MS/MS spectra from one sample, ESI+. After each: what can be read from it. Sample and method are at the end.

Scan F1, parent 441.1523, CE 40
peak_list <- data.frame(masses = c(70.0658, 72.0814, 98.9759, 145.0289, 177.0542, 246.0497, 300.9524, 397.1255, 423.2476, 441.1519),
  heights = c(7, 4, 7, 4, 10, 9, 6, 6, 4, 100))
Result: Small ions: 72.0814 C4H10N+, 70.0658 C4H8N+. No formula scored well. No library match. The spectrum may be mixed. Observed at 5.7 min.

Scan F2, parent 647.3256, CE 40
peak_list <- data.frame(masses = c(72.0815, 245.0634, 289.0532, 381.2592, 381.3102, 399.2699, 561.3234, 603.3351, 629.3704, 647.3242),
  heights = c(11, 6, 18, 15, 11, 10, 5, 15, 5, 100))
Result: Best ion formula, uncertain: C27H47N6O12+. This spectrum alone may not be enough to confirm it. (p = 0.59). Observed at 5.7 min.
Peaks: m/z 72.0815 C4H10N+ | m/z 245.0634 C6H9N6O5+ | m/z 381.3102 C20H39N5O2+• | m/z 603.3351 C26H47N6O10+ loss of CO2 | m/z 647.3242 C27H47N6O12+ (precursor)

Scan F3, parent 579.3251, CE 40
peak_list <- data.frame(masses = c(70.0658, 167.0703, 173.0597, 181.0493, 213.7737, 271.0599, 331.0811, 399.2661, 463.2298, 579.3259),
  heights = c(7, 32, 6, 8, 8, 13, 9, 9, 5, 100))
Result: Small ions: 70.0658 C4H8N+. No formula scored well. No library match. Observed at 5.7 min.

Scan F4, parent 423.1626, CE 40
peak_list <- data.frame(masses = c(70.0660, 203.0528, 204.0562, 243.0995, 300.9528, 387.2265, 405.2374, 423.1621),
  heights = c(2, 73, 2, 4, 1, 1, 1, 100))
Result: C19H28NaO9+; most likely C19H28O9 as [M+Na]+. No structure assigned. (p = 0.85). Observed at 5.7 min.
Peaks: m/z 203.0528 C6H12NaO6+ | m/z 243.0995 C13H16NaO3+ | m/z 423.1621 C19H28NaO9+ (precursor)

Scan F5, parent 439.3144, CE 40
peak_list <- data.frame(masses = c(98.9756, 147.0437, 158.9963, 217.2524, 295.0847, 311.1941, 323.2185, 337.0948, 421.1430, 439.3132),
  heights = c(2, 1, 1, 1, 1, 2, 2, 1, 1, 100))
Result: No formula scored well. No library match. Observed at 5.7 min.

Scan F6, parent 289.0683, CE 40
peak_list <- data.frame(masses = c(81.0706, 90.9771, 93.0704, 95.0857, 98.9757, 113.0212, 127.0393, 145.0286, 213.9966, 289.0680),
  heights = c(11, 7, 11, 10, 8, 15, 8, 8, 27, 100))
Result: C13H14NaO6+; most likely C13H14O6 as [M+Na]+. No structure assigned. (p = 0.80). Observed at 5.7 min.
Peaks: m/z 81.0706 C6H9+ | m/z 93.0704 C7H9+ | m/z 95.0857 C7H11+ | m/z 113.0212 C3H6NaO3+ | m/z 127.0393 C6H7O3+ | m/z 145.0286 C9H5O2+ | m/z 289.0680 C13H14NaO6+ (precursor)

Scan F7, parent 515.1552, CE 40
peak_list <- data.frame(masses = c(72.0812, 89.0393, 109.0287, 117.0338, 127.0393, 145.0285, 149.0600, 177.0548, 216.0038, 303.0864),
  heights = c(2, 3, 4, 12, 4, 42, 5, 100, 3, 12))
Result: Best ion formula, uncertain: C26H27O11+. Class: Cinnamic acids and derivatives. (p = 0.90). Observed at 5.7 min.
Ranked candidates for C26H28O12 [M+H-H2O]+: 9% COc1cc(C=CC(=O)OC2C(O)C(O)C(O)C(OC(=O)C=Cc3ccc(O)c(OC)c3)C2O)ccc1O | 6% COc1cc(C=CC(=O)OC2C(O)C(O)C(OC(=O)C=Cc3ccc(O)c(OC)c3)C(O)C2O)ccc1O | 85% not listed
Peaks: m/z 117.0338 C8H5O+ | m/z 127.0393 C6H7O3+ | m/z 145.0285 C9H5O2+ | m/z 149.0600 C9H9O2+ | m/z 177.0548 C10H9O3+ | m/z 303.0864 C16H15O6+

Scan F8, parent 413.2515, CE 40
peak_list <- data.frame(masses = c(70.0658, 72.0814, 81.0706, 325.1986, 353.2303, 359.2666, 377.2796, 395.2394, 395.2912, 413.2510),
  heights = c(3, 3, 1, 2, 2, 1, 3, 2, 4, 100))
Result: Mass differences fit C2H4O2 to 353.2303. Small ions: 81.0706 C6H9+, 72.0814 C4H10N+, 70.0658 C4H8N+. No formula scored well. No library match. Observed at 5.7 min.

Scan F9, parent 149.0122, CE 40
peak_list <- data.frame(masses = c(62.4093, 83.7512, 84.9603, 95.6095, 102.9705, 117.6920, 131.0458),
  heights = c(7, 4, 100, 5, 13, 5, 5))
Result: Likely calcium adduct ion: CaC3H9O4+. A better scan would help confirm this. (p = 0.94). Observed at 5.7 min.

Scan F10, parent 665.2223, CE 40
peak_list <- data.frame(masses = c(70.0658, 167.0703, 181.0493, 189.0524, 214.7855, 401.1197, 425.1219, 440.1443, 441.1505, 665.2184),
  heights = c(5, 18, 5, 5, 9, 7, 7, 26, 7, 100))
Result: Small ions: 70.0658 C4H8N+. No formula scored well. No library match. Observed at 5.7 min.

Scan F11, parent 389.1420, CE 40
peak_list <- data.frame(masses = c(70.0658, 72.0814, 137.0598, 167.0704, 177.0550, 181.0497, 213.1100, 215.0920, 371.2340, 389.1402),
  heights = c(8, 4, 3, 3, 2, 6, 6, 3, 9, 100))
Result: Mass differences fit C6H8O6 to 213.1100. Small ions: 72.0814 C4H10N+, 70.0658 C4H8N+. No formula scored well. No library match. The spectrum may be mixed. Observed at 5.7 min.

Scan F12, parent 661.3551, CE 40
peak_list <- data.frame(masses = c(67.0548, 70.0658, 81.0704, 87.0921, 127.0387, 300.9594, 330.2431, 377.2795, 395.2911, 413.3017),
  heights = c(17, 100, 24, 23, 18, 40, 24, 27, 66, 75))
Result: Small ions: 87.0921 C4H11N2+, 81.0704 C6H9+, 70.0658 C4H8N+, 67.0548 C5H7+. No formula scored well. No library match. Observed at 5.7 min.

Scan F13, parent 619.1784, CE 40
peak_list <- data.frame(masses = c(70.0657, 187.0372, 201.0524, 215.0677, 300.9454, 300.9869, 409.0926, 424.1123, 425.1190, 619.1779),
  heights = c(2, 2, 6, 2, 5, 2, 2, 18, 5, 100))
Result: Small ions: 70.0657 C4H8N+. No formula scored well. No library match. Observed at 5.7 min.

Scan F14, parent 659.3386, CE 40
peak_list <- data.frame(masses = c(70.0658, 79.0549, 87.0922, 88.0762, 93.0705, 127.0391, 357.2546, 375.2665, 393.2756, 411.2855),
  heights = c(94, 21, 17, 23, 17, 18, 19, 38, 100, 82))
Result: Ranked ion formulas (unconfirmed): C31H51N2O13+ 0.78. If C31H51N2O13+: peaks explained: 411.2855 C22H39N2O5+, 393.2756 C22H37N2O4+, 375.2665 C22H35N2O3+, 357.2546 C22H33N2O2+, 127.0391 C6H7O3+, 93.0705 C7H9+, 88.0762 C4H10NO+, 87.0922 C4H11N2+, 79.0549 C6H7+, 70.0658 C4H8N+. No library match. Observed at 5.7 min.

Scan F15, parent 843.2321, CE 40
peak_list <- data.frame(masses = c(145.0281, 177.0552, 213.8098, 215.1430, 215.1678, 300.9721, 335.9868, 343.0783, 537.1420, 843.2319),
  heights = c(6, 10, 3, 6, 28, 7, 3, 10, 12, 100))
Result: Best ion formula, uncertain: C38H44NaO20+. A better scan would help confirm this. Observed at 5.7 min.

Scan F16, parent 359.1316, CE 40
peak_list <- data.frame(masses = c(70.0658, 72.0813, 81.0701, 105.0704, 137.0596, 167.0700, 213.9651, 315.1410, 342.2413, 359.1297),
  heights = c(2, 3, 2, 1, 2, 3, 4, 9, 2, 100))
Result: Small ions: 105.0704 C8H9+, 81.0701 C6H9+, 72.0813 C4H10N+, 70.0658 C4H8N+. No formula scored well. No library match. Observed at 5.7 min.

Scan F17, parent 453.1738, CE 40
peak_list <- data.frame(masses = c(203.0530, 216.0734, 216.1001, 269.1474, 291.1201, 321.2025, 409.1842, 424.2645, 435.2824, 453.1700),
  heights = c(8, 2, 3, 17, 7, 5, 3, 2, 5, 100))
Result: Best ion formula, uncertain: C20H30NaO10+. A better scan would help confirm this. The spectrum may be mixed. Observed at 5.7 min.

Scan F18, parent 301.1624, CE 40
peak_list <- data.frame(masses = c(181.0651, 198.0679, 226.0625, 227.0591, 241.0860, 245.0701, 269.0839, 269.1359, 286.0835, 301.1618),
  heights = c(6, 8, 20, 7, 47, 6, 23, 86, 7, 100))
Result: Best ion formula, uncertain: C13H26NaO6+. Another ion of the same compound would help confirm this. The spectrum may be mixed. Observed at 5.7 min.

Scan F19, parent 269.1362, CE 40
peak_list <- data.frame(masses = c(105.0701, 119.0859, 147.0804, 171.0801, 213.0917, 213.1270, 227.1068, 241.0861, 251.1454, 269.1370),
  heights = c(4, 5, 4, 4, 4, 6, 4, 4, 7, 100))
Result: Best ion formula, uncertain: C12H22NaO5+. Another ion of the same compound would help confirm this. Observed at 5.7 min.

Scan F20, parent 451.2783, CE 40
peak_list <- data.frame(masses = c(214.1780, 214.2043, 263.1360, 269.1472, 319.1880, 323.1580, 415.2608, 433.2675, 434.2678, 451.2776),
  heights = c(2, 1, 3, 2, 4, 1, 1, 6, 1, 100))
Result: Ranked ion formulas (unconfirmed): C22H40N2NaO6+ 0.14. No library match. Observed at 5.7 min.

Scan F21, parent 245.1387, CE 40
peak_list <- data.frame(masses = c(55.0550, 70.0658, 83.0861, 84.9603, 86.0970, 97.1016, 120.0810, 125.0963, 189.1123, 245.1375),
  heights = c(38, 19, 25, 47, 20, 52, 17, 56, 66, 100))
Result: Mass differences fit C6H10O5 to 83.0861. Small ions: 125.0963 C8H13O+, 120.0810 C8H10N+, 97.1016 C7H13+, 86.0970 C5H12N+, 83.0861 C6H11+, 70.0658 C4H8N+, 55.0550 C4H7+. No formula scored well. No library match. The spectrum may be mixed. Observed at 5.7 min.

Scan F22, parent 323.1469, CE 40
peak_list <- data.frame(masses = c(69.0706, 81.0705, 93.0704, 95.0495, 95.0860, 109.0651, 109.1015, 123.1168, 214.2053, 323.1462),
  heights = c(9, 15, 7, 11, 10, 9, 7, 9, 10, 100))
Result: Best ion formula, uncertain: C15H24NaO6+. Another ion of the same compound would help confirm this. (p = 0.62) The spectrum may be mixed. Observed at 5.7 min.
Peaks: m/z 69.0706 C5H9+ | m/z 81.0705 C6H9+ | m/z 93.0704 C7H9+ | m/z 95.0495 C6H7O+ | m/z 95.0860 C7H11+ | m/z 109.0651 C7H9O+ | m/z 109.1015 C8H13+ | m/z 123.1168 C9H15+ | m/z 323.1462 C15H24NaO6+ (precursor)

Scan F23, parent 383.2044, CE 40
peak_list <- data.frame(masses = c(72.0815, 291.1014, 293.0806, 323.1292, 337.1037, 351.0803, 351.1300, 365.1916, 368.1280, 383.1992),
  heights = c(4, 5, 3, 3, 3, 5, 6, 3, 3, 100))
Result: Small ions: 72.0815 C4H10N+. No formula scored well. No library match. The spectrum may be mixed. Observed at 5.7 min.

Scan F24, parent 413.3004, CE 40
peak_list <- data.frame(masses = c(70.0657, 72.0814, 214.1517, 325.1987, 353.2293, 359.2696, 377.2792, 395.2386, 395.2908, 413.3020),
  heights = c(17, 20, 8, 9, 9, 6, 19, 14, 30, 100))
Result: Best ion formula, uncertain: C22H41N2O5+. (p = 0.54) The spectrum may be mixed. Observed at 5.7 min.
Peaks: m/z 70.0657 C4H8N+ | m/z 72.0814 C4H10N+ | m/z 359.2696 C22H35N2O2+ loss of 3 H2O | m/z 395.2908 C22H39N2O4+ loss of H2O | m/z 413.3020 C22H41N2O5+ (precursor)

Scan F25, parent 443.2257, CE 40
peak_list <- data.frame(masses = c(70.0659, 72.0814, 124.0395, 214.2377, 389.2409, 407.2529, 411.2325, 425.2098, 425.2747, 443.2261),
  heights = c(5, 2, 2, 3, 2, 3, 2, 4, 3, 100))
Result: Small ions: 124.0395 C6H6NO2+, 72.0814 C4H10N+, 70.0659 C4H8N+. No formula scored well. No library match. Observed at 5.7 min.

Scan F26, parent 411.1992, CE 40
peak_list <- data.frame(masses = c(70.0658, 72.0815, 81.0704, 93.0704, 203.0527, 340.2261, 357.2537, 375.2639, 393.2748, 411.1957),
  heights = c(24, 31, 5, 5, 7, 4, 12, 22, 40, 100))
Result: Small ions: 93.0704 C7H9+, 81.0704 C6H9+, 72.0815 C4H10N+, 70.0658 C4H8N+. No formula scored well. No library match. The spectrum may be mixed. Observed at 5.7 min.

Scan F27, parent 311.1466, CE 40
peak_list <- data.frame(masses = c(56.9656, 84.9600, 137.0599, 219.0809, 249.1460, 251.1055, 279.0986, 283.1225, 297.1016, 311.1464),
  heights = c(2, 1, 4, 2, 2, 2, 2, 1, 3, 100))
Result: No formula scored well. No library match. Observed at 5.7 min.

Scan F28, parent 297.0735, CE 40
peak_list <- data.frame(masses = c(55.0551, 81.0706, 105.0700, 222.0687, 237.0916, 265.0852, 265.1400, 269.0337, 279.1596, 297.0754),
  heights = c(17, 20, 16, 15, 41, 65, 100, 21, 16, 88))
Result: Best ion formula, uncertain: C15H14NaO5+. The spectrum may be mixed. Observed at 5.7 min.

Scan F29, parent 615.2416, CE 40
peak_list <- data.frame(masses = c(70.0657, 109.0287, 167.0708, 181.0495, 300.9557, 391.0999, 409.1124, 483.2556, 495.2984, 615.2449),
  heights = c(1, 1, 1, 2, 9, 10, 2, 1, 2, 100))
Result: Small ions: 109.0287 C6H5O2+, 70.0657 C4H8N+. No formula scored well. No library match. Observed at 5.7 min.

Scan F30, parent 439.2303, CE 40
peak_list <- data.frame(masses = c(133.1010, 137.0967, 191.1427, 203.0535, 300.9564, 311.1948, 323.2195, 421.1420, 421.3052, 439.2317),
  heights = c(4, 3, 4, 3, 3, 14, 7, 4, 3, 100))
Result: Small ions: 137.0967 C9H13O+, 133.1010 C10H13+. No formula scored well. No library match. The spectrum may be mixed. Observed at 5.7 min.

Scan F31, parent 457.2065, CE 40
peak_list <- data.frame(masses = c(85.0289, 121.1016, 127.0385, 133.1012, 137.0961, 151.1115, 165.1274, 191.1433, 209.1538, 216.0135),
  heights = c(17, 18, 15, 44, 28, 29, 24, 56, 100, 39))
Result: Mass differences fit C12H20O10 to 133.1012. Small ions: 133.1012 C10H13+, 121.1016 C9H13+, 85.0289 C4H5O2+. No formula scored well. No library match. The spectrum may be mixed. Observed at 5.7 min.

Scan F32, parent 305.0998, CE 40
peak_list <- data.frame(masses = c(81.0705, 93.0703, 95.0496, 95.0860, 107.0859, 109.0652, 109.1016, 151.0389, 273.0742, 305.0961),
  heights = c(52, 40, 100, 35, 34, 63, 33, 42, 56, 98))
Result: Mass differences fit CH4O to 273.0742. Small ions: 109.1016 C8H13+, 109.0652 C7H9O+, 107.0859 C8H11+, 95.0860 C7H11+, 95.0496 C6H7O+, 93.0703 C7H9+, 81.0705 C6H9+. No formula scored well. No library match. The spectrum may be mixed. Observed at 5.7 min.

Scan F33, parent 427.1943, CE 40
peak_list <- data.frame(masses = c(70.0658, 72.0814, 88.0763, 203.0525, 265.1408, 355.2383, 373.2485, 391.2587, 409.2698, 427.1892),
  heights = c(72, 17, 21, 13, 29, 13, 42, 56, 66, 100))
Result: Small ions: 88.0763 C4H10NO+, 72.0814 C4H10N+, 70.0658 C4H8N+. No formula scored well. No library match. The spectrum may be mixed. Observed at 5.7 min.

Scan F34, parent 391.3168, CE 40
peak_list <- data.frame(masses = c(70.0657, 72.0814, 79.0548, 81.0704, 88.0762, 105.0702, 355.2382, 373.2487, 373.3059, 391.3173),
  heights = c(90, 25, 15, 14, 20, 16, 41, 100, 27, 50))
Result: Small ions: 105.0702 C8H9+, 88.0762 C4H10NO+, 81.0704 C6H9+, 79.0548 C6H7+, 72.0814 C4H10N+, 70.0657 C4H8N+. No formula scored well. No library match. The spectrum may be mixed. Observed at 5.7 min.

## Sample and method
Source: Triticum aestivum
Acquired on: Thermo Q Exactive HF-X Orbitrap
Strain: Zhoumai 22
Extract: 80% methanol
Material: grain
Method: positive polarity, C18
This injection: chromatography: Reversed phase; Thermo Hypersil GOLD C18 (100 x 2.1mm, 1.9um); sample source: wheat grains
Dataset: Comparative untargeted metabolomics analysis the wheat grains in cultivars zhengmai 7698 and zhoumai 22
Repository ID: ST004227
